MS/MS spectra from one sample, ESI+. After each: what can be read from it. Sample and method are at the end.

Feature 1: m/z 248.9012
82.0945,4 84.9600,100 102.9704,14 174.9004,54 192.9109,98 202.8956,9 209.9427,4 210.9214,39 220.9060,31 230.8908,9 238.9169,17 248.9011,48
Reads as inorganic or metal-containing ion. (p = 0.80). Observed at 13 s.

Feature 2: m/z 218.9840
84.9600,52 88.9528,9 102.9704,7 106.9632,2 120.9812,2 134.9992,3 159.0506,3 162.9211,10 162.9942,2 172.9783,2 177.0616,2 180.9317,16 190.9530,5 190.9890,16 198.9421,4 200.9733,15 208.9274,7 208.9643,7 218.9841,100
Reads as inorganic or metal-containing ion. (p = 0.80). Observed at 14 s.

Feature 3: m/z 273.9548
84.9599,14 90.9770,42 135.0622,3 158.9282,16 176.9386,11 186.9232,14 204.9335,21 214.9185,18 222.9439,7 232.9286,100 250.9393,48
Reads as inorganic or metal-containing ion. (p = 0.80). Observed at 14 s.

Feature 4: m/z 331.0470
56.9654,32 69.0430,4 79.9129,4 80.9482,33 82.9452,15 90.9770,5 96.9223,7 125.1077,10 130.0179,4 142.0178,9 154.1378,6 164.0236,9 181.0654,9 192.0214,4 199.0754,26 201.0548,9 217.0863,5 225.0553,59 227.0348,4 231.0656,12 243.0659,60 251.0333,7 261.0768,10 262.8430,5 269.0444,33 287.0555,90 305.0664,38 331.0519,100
Likely calcium adduct ion: CaC15H15O6+. A better scan would help confirm this. (p = 0.53). Observed at 15 s.

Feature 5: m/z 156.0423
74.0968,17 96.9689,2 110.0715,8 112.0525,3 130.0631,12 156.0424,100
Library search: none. No confident formula. Precursor loses CO2 to 112.0525. Observed at 15 s.

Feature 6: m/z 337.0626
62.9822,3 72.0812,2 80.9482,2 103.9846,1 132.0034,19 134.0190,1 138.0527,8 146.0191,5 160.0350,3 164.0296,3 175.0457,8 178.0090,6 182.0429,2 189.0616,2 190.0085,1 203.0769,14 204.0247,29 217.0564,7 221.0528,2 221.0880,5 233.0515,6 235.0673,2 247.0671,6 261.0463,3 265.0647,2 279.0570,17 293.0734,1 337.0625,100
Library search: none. Tentative formulas, best first: C9H13N4O10+ 0.27. Fragments with one fitting formula: 72.0812 C4H10N+. Observed at 16 s.

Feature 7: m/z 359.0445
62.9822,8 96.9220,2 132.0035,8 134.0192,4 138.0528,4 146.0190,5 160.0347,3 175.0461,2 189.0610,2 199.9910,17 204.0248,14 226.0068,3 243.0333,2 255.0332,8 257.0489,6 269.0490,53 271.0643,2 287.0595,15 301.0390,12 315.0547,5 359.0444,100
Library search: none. Tentative formulas, best first: C15H11N4O5S+ 0.33. Observed at 16 s.

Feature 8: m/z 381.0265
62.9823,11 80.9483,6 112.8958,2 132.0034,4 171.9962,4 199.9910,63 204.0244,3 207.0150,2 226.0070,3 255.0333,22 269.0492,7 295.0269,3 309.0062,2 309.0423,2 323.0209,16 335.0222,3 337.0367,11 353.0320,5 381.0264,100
Best ion formula, uncertain: C14H10ClF4N2O4+. (p = 0.64). Observed at 16 s.
Fragment ions: 269.0492 C12H9F2NO4+•; 295.0269 C11H8ClF4N2O+ loss of C3H2O3; 323.0209 C12H8ClF4N2O2+ loss of C2H2O2; 335.0222 C13H8ClF4N2O2+ loss of CH2O2; 337.0367 C13H10ClF4N2O2+ loss of CO2; 353.0320 C13H10ClF4N2O3+ loss of CO; 381.0264 C14H10ClF4N2O4+ precursor
Structure candidates for C14H9ClF4N2O4 [M+H]+, most likely first: flufenpyr, Cc1c(C(F)(F)F)cnn(-c2cc(OCC(=O)O)c(Cl)cc2F)c1=O 23%; something else 77%

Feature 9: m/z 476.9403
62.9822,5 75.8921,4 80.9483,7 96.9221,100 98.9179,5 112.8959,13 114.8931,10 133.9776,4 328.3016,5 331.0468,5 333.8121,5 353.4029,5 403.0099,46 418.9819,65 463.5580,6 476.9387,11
Reads as inorganic or metal-containing ion. (p = 0.80). Observed at 18 s.

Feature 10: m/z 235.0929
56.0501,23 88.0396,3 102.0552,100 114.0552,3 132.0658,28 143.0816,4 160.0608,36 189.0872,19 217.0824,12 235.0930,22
Likely Ethylenediaminetriacetic acid, O=C(O)CNCCN(CC(=O)O)CC(=O)O (C8H14N2O6, [M+H]+). Likely class: Carboxylic acids and derivatives. (p = 0.71). Observed at 21 s.
Fragment ions: 56.0501 C3H6N+; 102.0552 C4H8NO2+ (*CCNCC(=O)O); 132.0658 C5H10NO3+; 160.0608 C6H10NO4+ (*CCN(CC(=O)O)CC(=O)O); 189.0872 C7H13N2O4+ loss of CH2O2; 217.0824 C8H13N2O5+ loss of H2O; 235.0930 C8H15N2O6+ precursor
Structure candidates for C8H14N2O6 [M+H]+, most likely first: Ethylenediaminetriacetic acid, O=C(O)CNCCN(CC(=O)O)CC(=O)O 71%; something else 29%

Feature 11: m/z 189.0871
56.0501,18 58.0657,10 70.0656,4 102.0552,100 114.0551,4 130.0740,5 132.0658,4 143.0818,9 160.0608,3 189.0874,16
Likely formula C7H12N2O4 ([M+H]+, ion C7H13N2O4+). Likely class: Carboxylic acids and derivatives. (p = 0.88). Observed at 25 s.
Fragment ions: 56.0501 C3H6N+; 58.0657 C3H8N+; 70.0656 C4H8N+; 102.0552 C4H8NO2+ loss of C3H5NO2; 114.0551 C5H8NO2+ loss of C2H5NO2; 132.0658 C5H10NO3+ loss of C2H3NO; 143.0818 C6H11N2O2+ loss of CH2O2; 189.0874 C7H13N2O4+ precursor
Structure candidates for C7H12N2O4 [M+H]+, most likely first: 2-[3-(carboxymethyl)imidazolidin-1-yl]acetic acid, O=C(O)CN1CCN(CC(=O)O)C1 37%; something else 63%

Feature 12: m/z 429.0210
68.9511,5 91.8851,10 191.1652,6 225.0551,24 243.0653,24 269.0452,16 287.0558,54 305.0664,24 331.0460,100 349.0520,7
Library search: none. Tentative formulas, best first: C10H15N4O11P2+ 0.66; C18H14KO10+ 0.10. Top candidate: [M+H]+ of C10H14N4O11P2. If C10H15N4O11P2+: fragments: 331.0460 C10H12N4O7P+, 305.0664 C9H14N4O6P+, 287.0558 C9H12N4O5P+, 243.0653 C8H12N4O3P+. Observed at 26 s.

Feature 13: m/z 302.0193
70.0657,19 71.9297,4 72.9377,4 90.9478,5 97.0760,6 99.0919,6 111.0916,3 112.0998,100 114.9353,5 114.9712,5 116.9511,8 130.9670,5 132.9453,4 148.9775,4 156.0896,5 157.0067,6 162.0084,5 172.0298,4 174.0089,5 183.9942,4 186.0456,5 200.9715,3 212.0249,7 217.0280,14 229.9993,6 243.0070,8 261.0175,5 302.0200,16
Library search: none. No confident formula. Fragments with one fitting formula: 99.0919 C5H11N2+, 97.0760 C5H9N2+, 70.0657 C4H8N+. Possible markers: 70.0657 (proline immonium). Observed at 26 s.

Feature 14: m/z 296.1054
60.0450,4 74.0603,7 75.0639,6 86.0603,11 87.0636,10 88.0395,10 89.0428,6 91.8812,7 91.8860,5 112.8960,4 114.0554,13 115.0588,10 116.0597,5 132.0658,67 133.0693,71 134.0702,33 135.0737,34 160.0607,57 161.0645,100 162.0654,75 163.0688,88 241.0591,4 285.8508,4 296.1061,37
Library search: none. No confident formula. Fragments with one fitting formula: 132.0658 C5H10NO3+, 114.0554 C5H8NO2+, 88.0395 C3H6NO2+, 86.0603 C4H8NO+, 74.0603 C3H8NO+. Observed at 27 s.

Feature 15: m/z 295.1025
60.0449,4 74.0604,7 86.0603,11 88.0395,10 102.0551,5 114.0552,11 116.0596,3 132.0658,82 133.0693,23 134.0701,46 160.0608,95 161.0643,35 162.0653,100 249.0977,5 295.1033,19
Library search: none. No confident formula. Fragments with one fitting formula: 132.0658 C5H10NO3+, 114.0552 C5H8NO2+, 88.0395 C3H6NO2+, 86.0603 C4H8NO+, 74.0604 C3H8NO+. Observed at 30 s.

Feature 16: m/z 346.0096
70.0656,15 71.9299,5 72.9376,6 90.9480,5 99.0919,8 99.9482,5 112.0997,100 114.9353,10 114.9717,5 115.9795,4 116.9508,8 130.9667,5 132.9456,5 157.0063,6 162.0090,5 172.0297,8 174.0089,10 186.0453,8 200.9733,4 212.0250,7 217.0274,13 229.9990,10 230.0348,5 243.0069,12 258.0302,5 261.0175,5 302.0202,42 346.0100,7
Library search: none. No confident formula. Precursor loses CO2 to 302.0202. Fragments with one fitting formula: 99.0919 C5H11N2+, 70.0656 C4H8N+. Possible markers: 70.0656 (proline immonium). Observed at 37 s.

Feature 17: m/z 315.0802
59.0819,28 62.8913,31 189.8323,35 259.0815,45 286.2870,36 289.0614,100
Composition C10H16N2NaO8+; not identified further. This ion alone may not settle the call. Some main peaks are unassigned, so the spectrum may be mixed. Observed at 52 s.

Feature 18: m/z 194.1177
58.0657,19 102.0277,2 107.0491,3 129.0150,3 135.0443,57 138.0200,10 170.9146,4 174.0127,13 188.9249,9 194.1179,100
Likely formula C11H16NO2 ([M]+, ion C11H16NO2+). (p = 0.78). Observed at 57 s.
Fragment ions: 58.0657 C3H8N+; 107.0491 C7H7O+ loss of C4H9NO; 135.0443 C8H7O2+ loss of C3H9N; 194.1179 C11H16NO2+ precursor
Structure candidates for C11H16NO2 [M]+, most likely first: (4-carboxyphenyl)methyl-trimethylazanium, C[N+](C)(C)Cc1ccc(C(=O)O)cc1 48%; (3-carboxyphenyl)methyl-trimethylazanium, C[N+](C)(C)Cc1cccc(C(=O)O)c1 3%; something else 49%

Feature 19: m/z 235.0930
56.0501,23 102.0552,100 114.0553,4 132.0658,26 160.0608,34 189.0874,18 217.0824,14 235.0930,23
Likely Ethylenediaminetriacetic acid, O=C(O)CNCCN(CC(=O)O)CC(=O)O (C8H14N2O6, [M+H]+). Likely class: Carboxylic acids and derivatives. (p = 0.71). Observed at 66 s.
Fragment ions: 56.0501 C3H6N+; 102.0552 C4H8NO2+ (*CCNCC(=O)O); 132.0658 C5H10NO3+; 160.0608 C6H10NO4+ (*CCN(CC(=O)O)CC(=O)O); 189.0874 C7H13N2O4+ loss of CH2O2; 217.0824 C8H13N2O5+ loss of H2O; 235.0930 C8H15N2O6+ precursor
Structure candidates for C8H14N2O6 [M+H]+, most likely first: Ethylenediaminetriacetic acid, O=C(O)CNCCN(CC(=O)O)CC(=O)O 71%; something else 29%

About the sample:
Organism: Homo sapiens
Acquired on: Q Exactive
Preparation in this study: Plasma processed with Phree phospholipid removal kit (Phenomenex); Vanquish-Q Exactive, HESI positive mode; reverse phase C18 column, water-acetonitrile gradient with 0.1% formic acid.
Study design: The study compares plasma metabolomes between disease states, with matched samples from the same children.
Clinical group: convalescent (healthy)
Material: blood plasma
Method: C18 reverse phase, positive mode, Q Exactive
Extract: methanol-water 4:1
Project: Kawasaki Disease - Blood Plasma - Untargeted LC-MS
